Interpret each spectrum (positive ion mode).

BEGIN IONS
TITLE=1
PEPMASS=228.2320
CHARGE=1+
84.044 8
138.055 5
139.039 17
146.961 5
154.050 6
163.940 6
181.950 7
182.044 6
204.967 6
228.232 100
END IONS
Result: Tentative composition C14H30NO+. A better scan would help confirm this. RT 1.9 min.

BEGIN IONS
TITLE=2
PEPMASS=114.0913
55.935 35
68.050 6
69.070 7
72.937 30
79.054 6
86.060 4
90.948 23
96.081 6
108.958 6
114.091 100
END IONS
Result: Ion C6H12NO+, likely [M+H]+ of C6H11NO; structure open. RT 1.9 min.

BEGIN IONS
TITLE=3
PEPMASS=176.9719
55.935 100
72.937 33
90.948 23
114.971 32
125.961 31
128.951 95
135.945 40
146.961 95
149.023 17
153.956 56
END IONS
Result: Reads as inorganic or metal-containing ion. (p = 0.80). RT 2.0 min.

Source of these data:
Source: Mus musculus
MS platform: Q Exactive
Genotype: Baat knockout
Material: feces
Extract: 70% methanol
Title: BAAT knockout mouse metabolome
Tags: Mouse, bile acid, BAAT
